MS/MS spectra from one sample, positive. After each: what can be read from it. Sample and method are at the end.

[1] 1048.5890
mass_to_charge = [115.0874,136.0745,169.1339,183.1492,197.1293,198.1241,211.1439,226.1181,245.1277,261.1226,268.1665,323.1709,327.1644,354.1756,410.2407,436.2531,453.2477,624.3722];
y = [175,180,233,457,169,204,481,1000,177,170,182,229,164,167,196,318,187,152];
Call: By mass alone: 169.1339 C9H17N2O+, 115.0874 C5H11N2O+. Eluted at 302 s.

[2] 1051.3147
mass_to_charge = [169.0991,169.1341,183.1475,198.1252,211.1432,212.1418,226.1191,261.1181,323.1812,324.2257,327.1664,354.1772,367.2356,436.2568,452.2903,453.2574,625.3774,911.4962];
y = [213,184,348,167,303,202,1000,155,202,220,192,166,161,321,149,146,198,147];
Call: By mass alone: 169.1341 C9H17N2O+. Eluted at 326 s.

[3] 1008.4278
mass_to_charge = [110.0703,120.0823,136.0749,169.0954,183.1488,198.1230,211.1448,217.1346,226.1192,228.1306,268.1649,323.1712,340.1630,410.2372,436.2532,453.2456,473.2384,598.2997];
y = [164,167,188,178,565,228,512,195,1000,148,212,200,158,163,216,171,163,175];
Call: Not annotated. Eluted at 304 s.

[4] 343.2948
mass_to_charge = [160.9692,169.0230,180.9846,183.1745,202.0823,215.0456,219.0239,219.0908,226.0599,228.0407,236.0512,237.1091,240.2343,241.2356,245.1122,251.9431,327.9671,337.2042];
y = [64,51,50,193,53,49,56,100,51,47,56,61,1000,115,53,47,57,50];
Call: Ion formula C19H39N2O3+; adduct and structure open. This scan alone may not settle the call. Eluted at 312 s.

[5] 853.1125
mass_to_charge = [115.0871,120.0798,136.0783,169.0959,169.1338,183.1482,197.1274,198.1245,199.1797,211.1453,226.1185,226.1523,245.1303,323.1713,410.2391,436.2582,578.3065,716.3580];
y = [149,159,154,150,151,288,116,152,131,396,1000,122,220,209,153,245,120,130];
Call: By mass alone: 169.1338 C9H17N2O+, 115.0871 C5H11N2O+. Eluted at 305 s.

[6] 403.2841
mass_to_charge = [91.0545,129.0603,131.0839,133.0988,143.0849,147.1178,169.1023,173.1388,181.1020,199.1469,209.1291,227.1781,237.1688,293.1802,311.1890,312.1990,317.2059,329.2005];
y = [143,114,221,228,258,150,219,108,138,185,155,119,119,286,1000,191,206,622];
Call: Tentative composition C25H39O4+. Some main peaks are unassigned, so the spectrum may be mixed. Eluted at 448 s.

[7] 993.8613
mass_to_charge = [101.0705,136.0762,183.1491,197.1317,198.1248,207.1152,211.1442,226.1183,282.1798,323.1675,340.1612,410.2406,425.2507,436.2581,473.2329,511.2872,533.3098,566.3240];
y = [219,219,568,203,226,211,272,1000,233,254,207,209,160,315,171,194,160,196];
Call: By mass alone: 136.0762 C8H10NO+, 101.0705 C4H9N2O+. Possible markers: 136.0762 (tyrosine immonium). Eluted at 321 s.

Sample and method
Organism or sample type: Homo sapiens
Acquired on: maXis
Method: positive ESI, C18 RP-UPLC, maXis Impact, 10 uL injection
Material: breast milk
Clinical group: healthy
Extract: methanol-water (4:1)
Repository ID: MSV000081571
